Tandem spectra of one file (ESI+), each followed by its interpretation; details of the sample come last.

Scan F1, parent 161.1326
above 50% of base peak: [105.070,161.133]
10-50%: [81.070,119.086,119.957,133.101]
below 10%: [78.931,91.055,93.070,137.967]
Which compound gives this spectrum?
Low-mass fragments fit 119.086 C9H11+, 105.070 C8H9+, 93.070 C7H9+, 91.055 C7H7+, 81.070 C6H9+. Formula: undetermined. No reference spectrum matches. RT = 413 s

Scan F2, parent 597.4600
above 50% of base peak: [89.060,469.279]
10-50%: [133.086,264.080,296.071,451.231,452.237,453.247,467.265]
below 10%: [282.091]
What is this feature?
Low-mass fragments fit 89.060 C4H9O2+. Possible markers: 89.060 (polyethylene glycol unit). Formula: undetermined. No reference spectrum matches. RT = 421 s

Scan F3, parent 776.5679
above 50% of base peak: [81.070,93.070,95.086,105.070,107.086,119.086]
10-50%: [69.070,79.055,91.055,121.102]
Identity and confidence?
Low-mass fragments fit 119.086 C9H11+, 107.086 C8H11+, 105.070 C8H9+, 95.086 C7H11+, 93.070 C7H9+, 91.055 C7H7+, 81.070 C6H9+, 79.055 C6H7+, 69.070 C5H9+. Possible markers: 91.055 (benzyl or tropylium). Formula: undetermined. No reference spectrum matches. RT = 430 s

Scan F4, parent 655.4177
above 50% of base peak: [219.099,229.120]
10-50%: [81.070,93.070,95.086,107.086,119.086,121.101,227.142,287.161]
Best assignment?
Low-mass fragments fit 119.086 C9H11+, 107.086 C8H11+, 95.086 C7H11+, 93.070 C7H9+, 81.070 C6H9+. Formula: undetermined. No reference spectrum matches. RT = 431 s

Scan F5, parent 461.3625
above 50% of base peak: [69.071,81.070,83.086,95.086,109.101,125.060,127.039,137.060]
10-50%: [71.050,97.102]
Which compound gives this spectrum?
Low-mass fragments fit 127.039 C6H7O3+, 125.060 C7H9O2+, 109.101 C8H13+, 97.102 C7H13+, 95.086 C7H11+, 83.086 C6H11+, 81.070 C6H9+. Formula: undetermined. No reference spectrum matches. RT = 434 s

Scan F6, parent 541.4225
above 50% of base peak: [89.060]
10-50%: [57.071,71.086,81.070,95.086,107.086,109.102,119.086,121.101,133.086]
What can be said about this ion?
Low-mass fragments fit 119.086 C9H11+, 109.102 C8H13+, 107.086 C8H11+, 95.086 C7H11+, 89.060 C4H9O2+, 81.070 C6H9+. Possible markers: 89.060 (polyethylene glycol unit). Formula: undetermined. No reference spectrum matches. RT = 452 s

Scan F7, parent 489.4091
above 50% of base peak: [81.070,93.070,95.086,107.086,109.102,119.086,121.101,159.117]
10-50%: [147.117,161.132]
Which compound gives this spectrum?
Low-mass fragments fit 161.132 C12H17+, 159.117 C12H15+, 147.117 C11H15+, 119.086 C9H11+, 109.102 C8H13+, 107.086 C8H11+, 95.086 C7H11+, 93.070 C7H9+, 81.070 C6H9+. Formula: undetermined. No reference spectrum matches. RT = 457 s

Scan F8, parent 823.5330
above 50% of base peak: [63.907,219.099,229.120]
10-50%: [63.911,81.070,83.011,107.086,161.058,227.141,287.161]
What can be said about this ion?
Low-mass fragments fit 107.086 C8H11+, 81.070 C6H9+. Formula: undetermined. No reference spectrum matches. RT = 457 s

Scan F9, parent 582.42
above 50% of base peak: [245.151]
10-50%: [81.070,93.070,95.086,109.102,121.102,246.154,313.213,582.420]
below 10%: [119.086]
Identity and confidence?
Low-mass fragments fit 119.086 C9H11+, 109.102 C8H13+, 95.086 C7H11+, 93.070 C7H9+, 81.070 C6H9+. Formula: undetermined. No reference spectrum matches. RT = 457 s

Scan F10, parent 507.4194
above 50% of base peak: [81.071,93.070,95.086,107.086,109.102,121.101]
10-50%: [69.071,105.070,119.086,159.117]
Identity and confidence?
Low-mass fragments fit 159.117 C12H15+, 119.086 C9H11+, 109.102 C8H13+, 107.086 C8H11+, 105.070 C8H9+, 95.086 C7H11+, 93.070 C7H9+, 81.071 C6H9+. Formula: undetermined. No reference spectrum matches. RT = 459 s

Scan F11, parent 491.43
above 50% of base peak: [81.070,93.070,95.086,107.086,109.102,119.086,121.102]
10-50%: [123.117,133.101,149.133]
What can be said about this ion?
Low-mass fragments fit 149.133 C11H17+, 123.117 C9H15+, 119.086 C9H11+, 109.102 C8H13+, 107.086 C8H11+, 95.086 C7H11+, 93.070 C7H9+, 81.070 C6H9+. Formula: undetermined. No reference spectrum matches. RT = 459 s

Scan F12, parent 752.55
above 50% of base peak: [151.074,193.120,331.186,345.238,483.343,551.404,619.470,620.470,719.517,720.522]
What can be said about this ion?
Formula: undetermined. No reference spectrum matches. RT = 461 s

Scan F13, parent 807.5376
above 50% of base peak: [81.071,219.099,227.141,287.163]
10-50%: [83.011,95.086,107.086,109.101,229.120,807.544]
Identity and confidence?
Low-mass fragments fit 109.101 C8H13+, 107.086 C8H11+, 95.086 C7H11+. Formula: undetermined. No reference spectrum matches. RT = 461 s

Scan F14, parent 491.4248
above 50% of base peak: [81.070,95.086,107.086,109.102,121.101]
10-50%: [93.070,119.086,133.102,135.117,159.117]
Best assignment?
Low-mass fragments fit 159.117 C12H15+, 135.117 C10H15+, 119.086 C9H11+, 109.102 C8H13+, 107.086 C8H11+, 95.086 C7H11+, 93.070 C7H9+, 81.070 C6H9+. Formula: undetermined. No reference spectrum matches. RT = 463 s

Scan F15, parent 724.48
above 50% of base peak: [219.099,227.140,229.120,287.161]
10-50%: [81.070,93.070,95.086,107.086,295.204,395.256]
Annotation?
Low-mass fragments fit 107.086 C8H11+, 95.086 C7H11+, 93.070 C7H9+, 81.070 C6H9+. Formula: undetermined. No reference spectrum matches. RT = 463 s

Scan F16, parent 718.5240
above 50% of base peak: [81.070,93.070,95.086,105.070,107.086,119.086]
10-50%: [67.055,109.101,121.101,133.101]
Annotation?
Low-mass fragments fit 119.086 C9H11+, 109.101 C8H13+, 107.086 C8H11+, 105.070 C8H9+, 95.086 C7H11+, 93.070 C7H9+, 81.070 C6H9+, 67.055 C5H7+. Formula: undetermined. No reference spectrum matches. RT = 464 s

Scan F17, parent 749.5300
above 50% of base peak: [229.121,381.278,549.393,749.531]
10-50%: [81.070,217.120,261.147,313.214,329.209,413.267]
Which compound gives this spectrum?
Low-mass fragments fit 81.070 C6H9+. Formula: undetermined. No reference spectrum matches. RT = 465 s

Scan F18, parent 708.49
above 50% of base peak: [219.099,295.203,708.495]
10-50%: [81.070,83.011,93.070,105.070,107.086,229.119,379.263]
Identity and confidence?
Low-mass fragments fit 107.086 C8H11+, 105.070 C8H9+, 93.070 C7H9+, 81.070 C6H9+. Formula: undetermined. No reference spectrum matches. RT = 469 s

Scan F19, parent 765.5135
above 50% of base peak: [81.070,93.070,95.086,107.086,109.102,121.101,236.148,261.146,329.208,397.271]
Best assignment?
Low-mass fragments fit 109.102 C8H13+, 107.086 C8H11+, 95.086 C7H11+, 93.070 C7H9+, 81.070 C6H9+. Formula: undetermined. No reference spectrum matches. RT = 471 s

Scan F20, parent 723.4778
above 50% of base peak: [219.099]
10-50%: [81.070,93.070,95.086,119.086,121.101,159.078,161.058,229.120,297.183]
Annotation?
Low-mass fragments fit 119.086 C9H11+, 95.086 C7H11+, 93.070 C7H9+, 81.070 C6H9+. Formula: undetermined. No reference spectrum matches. RT = 474 s

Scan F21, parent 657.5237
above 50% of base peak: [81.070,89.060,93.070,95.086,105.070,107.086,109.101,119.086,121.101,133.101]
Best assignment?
Low-mass fragments fit 119.086 C9H11+, 109.101 C8H13+, 107.086 C8H11+, 105.070 C8H9+, 95.086 C7H11+, 93.070 C7H9+, 89.060 C4H9O2+, 81.070 C6H9+. Possible markers: 89.060 (polyethylene glycol unit). Formula: undetermined. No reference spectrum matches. RT = 475 s

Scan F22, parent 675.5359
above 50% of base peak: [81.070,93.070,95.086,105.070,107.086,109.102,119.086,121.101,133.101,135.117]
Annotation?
Low-mass fragments fit 135.117 C10H15+, 119.086 C9H11+, 109.102 C8H13+, 107.086 C8H11+, 105.070 C8H9+, 95.086 C7H11+, 93.070 C7H9+, 81.070 C6H9+. Formula: undetermined. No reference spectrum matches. RT = 476 s

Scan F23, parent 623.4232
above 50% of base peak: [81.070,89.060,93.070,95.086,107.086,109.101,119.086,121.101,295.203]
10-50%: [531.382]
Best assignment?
Low-mass fragments fit 119.086 C9H11+, 109.101 C8H13+, 107.086 C8H11+, 95.086 C7H11+, 93.070 C7H9+, 89.060 C4H9O2+, 81.070 C6H9+. Possible markers: 89.060 (polyethylene glycol unit). Formula: undetermined. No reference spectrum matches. RT = 477 s

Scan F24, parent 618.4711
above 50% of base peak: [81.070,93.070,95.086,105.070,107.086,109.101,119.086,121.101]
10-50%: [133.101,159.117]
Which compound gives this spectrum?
Low-mass fragments fit 159.117 C12H15+, 119.086 C9H11+, 109.101 C8H13+, 107.086 C8H11+, 105.070 C8H9+, 95.086 C7H11+, 93.070 C7H9+, 81.070 C6H9+. Formula: undetermined. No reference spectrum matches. RT = 478 s

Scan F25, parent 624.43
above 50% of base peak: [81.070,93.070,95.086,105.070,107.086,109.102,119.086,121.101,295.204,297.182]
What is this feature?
Low-mass fragments fit 119.086 C9H11+, 109.102 C8H13+, 107.086 C8H11+, 105.070 C8H9+, 95.086 C7H11+, 93.070 C7H9+, 81.070 C6H9+. Formula: undetermined. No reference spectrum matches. RT = 479 s

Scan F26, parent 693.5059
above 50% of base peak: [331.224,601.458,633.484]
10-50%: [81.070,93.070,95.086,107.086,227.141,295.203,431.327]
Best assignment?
Low-mass fragments fit 107.086 C8H11+, 95.086 C7H11+, 93.070 C7H9+, 81.070 C6H9+. Formula: undetermined. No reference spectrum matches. RT = 493 s

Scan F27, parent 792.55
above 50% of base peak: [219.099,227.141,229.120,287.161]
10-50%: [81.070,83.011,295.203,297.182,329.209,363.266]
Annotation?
Low-mass fragments fit 81.070 C6H9+. Formula: undetermined. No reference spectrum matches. RT = 493 s

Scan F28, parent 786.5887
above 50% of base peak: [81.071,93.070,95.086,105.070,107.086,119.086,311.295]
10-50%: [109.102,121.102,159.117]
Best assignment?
Low-mass fragments fit 159.117 C12H15+, 119.086 C9H11+, 109.102 C8H13+, 107.086 C8H11+, 105.070 C8H9+, 95.086 C7H11+, 93.070 C7H9+, 81.071 C6H9+. Formula: undetermined. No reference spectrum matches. RT = 495 s

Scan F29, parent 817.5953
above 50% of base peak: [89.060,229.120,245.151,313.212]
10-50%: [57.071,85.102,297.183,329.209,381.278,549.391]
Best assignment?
Low-mass fragments fit 89.060 C4H9O2+, 85.102 C6H13+. Possible markers: 89.060 (polyethylene glycol unit). Formula: undetermined. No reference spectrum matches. RT = 499 s

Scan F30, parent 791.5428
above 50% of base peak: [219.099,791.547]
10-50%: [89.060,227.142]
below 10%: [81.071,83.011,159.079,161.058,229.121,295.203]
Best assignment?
Low-mass fragments fit 89.060 C4H9O2+, 81.071 C6H9+. Possible markers: 89.060 (polyethylene glycol unit). Formula: undetermined. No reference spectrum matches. RT = 504 s

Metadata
Sample origin: Euphorbiaceae
Acquired on: Q-Exactive Plus
Preparation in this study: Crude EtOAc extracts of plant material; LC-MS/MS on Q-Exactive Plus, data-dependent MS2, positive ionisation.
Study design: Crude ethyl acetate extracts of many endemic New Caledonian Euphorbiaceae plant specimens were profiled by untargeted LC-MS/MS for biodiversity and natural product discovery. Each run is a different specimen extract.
Method: Q-Exactive Plus, ddMS2, positive mode
Extract: ethyl acetate
Setting: New Caledonia
Material: plant crude extract
Study: New Caledonian Euphorbiaceae part2
Accession: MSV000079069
